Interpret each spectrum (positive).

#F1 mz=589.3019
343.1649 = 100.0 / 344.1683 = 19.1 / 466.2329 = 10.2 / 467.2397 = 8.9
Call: Tentatively C=CC1=C(C)C(CC2=NC(=Cc3[nH]c(CC4NC(=O)C(C)=C4CC)c(C)c3CCC(=O)O)C(CCC(=O)O)=C2C)NC1=O (C33H40N4O6, [M+H]+). Class: Tetrapyrroles and derivatives. Estimated probability 0.55. Retention time: 4.0 min.
Candidates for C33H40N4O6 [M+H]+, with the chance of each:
- C=CC1=C(C)C(CC2=NC(=Cc3[nH]c(CC4NC(=O)C(C)=C4CC)c(C)c3CCC(=O)O)C(CCC(=O)O)=C2C)NC1=O 0.55
- something else 0.45

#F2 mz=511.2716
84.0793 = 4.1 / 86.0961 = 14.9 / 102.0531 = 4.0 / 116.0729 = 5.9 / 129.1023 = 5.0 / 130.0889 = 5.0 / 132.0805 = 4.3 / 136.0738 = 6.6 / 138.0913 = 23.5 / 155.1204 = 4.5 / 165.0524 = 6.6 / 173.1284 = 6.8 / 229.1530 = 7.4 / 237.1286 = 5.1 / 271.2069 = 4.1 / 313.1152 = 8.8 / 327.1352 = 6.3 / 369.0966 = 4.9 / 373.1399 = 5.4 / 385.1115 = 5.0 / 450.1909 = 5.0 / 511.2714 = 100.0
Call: Small ions: 138.0913 C8H12NO+, 132.0805 C9H10N+, 129.1023 C6H13N2O+, 86.0961 C5H12N+. No formula scored well. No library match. Retention time: 3.0 min.

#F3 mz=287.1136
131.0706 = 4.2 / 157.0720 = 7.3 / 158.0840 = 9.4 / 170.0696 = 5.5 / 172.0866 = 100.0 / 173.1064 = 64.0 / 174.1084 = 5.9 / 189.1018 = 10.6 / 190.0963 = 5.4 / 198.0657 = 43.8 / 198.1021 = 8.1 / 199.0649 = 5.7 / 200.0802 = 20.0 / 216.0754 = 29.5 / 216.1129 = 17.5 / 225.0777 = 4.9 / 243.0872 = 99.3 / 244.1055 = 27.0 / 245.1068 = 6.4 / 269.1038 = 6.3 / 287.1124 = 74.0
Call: Likely 10-(2-hydroxyethyl)-7,8-dimethylbenzo[g]pteridine-2,4-dione, Cc1cc2nc3c(=O)[nH]c(=O)nc-3n(CCO)c2cc1C (C14H14N4O3, [M+H]+). Class: Pteridines and derivatives. Estimated probability 0.77. Retention time: 2.9 min.
Candidates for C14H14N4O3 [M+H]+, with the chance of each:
- 10-(2-hydroxyethyl)-7,8-dimethylbenzo[g]pteridine-2,4-dione, Cc1cc2nc3c(=O)[nH]c(=O)nc-3n(CCO)c2cc1C 0.77
- something else 0.23

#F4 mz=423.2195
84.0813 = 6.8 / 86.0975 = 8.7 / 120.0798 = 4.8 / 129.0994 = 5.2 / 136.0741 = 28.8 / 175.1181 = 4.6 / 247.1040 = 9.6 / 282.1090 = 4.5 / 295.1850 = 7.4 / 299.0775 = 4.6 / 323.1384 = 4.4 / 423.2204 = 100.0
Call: Small ions: 120.0798 C8H10N+, 84.0813 C5H10N+. No formula scored well. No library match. Retention time: 2.7 min.

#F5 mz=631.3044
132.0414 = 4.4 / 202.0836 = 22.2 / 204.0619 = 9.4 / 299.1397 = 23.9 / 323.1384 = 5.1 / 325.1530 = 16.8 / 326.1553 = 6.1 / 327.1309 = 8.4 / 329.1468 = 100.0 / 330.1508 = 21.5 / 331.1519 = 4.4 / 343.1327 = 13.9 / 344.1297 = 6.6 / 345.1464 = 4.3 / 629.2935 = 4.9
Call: Candidate ion formulas, none certain: C33H47N2O8S+ 0.09. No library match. Retention time: 4.4 min.

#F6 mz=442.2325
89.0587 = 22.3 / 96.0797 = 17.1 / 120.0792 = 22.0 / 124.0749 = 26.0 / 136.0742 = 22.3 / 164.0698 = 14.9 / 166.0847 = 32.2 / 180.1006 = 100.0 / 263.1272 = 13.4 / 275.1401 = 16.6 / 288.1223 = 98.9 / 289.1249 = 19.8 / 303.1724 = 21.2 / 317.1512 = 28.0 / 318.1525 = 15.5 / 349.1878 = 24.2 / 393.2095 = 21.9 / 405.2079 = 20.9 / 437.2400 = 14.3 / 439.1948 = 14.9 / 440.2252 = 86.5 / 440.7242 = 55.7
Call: Peaks explained: 317.1512 C22H21O2+, 288.1223 C16H18NO4+, 180.1006 C10H14NO2+. Best ion formula, uncertain: C24H32N3O5+. Retention time: 3.6 min.

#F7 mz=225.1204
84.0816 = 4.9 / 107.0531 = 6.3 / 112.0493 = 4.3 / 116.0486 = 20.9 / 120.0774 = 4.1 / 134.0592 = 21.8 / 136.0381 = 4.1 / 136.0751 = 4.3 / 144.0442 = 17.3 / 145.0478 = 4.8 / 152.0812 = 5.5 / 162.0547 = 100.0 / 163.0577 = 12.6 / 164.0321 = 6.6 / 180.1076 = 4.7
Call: Composition C9H18N2NaO3+; not identified further. Another ion of the same compound would help confirm this. Much of the strong signal is not assigned to this ion. Retention time: 0.4 min.

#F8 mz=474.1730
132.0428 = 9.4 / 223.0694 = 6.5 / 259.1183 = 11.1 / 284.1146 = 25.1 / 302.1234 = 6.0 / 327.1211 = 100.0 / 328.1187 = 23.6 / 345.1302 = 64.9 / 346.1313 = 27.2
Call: Mass differences fit C5H7NO3 to 345.1302. Likely Folinic acid, Nc1nc(=O)c2c([nH]1)NCC(CNc1ccc(C(=O)NC(CCC(=O)O)C(=O)O)cc1)N2C=O (C20H23N7O7, [M+H]+). Class: Carboxylic acids and derivatives. Estimated probability 0.74. Retention time: 1.0 min.
Candidates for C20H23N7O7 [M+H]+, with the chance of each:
- Folinic acid, Nc1nc(=O)c2c([nH]1)NCC(CNc1ccc(C(=O)NC(CCC(=O)O)C(=O)O)cc1)N2C=O 0.74
- CN1C(=O)c2nc(N)nc(=O)n2CC1CNc1ccc(C(=O)NC(CCC(=O)O)C(=O)O)cc1 0.05
- 10-Formyltetrahydrofolate, Nc1nc2c(c(=O)[nH]1)NC(CN(C=O)c1ccc(C(=O)NC(CCC(=O)O)C(=O)O)cc1)CN2 0.03
- something else 0.18

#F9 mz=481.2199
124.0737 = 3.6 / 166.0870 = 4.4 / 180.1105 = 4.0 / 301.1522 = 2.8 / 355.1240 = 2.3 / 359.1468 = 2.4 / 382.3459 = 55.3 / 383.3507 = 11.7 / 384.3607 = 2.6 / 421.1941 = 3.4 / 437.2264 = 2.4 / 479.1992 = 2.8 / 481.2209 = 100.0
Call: Composition C26H34NaO7+; not identified further. Another ion of the same compound would help confirm this. Retention time: 4.5 min.

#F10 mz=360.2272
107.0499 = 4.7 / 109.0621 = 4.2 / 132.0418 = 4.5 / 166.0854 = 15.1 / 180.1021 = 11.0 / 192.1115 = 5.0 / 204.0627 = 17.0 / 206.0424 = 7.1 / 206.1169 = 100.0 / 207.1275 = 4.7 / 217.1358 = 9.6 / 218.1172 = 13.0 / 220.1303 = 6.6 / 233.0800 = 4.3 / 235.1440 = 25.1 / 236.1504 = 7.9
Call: Candidate ion formulas, none certain: C20H30N3O3+ 0.40. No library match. Retention time: 3.6 min.

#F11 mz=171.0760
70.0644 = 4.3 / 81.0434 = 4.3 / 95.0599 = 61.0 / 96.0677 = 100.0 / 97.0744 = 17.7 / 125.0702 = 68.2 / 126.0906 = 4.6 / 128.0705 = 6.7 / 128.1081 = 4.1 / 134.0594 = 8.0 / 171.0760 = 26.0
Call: Mass differences fit CH2O2 to 125.0702, C2H2O3 to 97.0744. Fragment formulas: 128.0705 C6H10NO2+, 125.0702 C6H9N2O+, 95.0599 C5H7N2+, 70.0644 C4H8N+. Tentatively 1-methyl-5-imidazolelactic acid, Cn1cncc1CC(O)C(=O)O (C7H10N2O3, [M+H]+). Class: Azoles. Estimated probability 0.62. Retention time: 0.2 min.
Candidates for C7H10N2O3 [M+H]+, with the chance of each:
- 1-methyl-5-imidazolelactic acid, Cn1cncc1CC(O)C(=O)O 0.62
- 2-hydroxy-3-(1-methylimidazol-4-yl)propanoic acid, Cn1cnc(CC(O)C(=O)O)c1 0.07
- something else 0.31

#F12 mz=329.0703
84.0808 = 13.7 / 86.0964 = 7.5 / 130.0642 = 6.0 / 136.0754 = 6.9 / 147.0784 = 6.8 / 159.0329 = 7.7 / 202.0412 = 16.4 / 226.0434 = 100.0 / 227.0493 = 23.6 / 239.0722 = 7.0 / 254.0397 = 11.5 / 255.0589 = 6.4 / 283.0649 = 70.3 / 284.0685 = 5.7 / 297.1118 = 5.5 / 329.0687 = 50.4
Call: Mass differences fit CH2O2 to 283.0649. Fragment formulas: 283.0649 C14H11N4OS+, 255.0589 C14H11N2OS+, 226.0434 C12H8N3S+, 159.0329 C4H7N4OS+. Tentatively Cabbage identification factor 2, O=C(O)CNC(=O)C1CSc2ncc3c4ccccc4nc-3n21 (C15H12N4O3S, [M+H]+). Class: Carboxylic acids and derivatives. Estimated probability 0.63. Retention time: 2.6 min.
Candidates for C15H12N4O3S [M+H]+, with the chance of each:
- Cabbage identification factor 2, O=C(O)CNC(=O)C1CSc2ncc3c4ccccc4nc-3n21 0.63
- something else 0.37

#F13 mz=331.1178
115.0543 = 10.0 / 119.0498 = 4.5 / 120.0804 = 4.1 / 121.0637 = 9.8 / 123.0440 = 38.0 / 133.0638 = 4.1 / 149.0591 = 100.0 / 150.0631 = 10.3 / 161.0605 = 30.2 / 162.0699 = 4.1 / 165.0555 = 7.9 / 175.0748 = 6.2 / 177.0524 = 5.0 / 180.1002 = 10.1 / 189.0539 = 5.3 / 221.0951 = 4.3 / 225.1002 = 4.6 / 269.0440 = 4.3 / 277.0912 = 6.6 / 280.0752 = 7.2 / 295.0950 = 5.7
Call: Ion C18H19O6+, likely [M+H]+ of C18H18O6; structure open. This scan alone may not settle the call. Estimated probability 0.89. Retention time: 3.2 min.
Candidates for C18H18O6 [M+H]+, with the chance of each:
- 3,4-bis[(3,4-dihydroxyphenyl)methyl]oxolan-2-one, O=C1OCC(Cc2ccc(O)c(O)c2)C1Cc1ccc(O)c(O)c1 0.11
- O=C1OCC(Cc2cc(O)cc(O)c2)C1Cc1cc(O)cc(O)c1 (in silico) 0.05
- something else 0.84

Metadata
Organism: Homo sapiens
Mass spectrometer: maXis
Preparation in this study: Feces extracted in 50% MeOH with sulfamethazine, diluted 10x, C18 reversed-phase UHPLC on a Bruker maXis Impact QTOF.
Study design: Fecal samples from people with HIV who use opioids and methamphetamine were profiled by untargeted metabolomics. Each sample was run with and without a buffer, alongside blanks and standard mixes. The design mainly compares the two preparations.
Extract: 50% methanol
Clinical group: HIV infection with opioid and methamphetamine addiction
Treatment: no buffer
Method: C18 RP-UHPLC, Bruker maXis Impact
Material: feces
Data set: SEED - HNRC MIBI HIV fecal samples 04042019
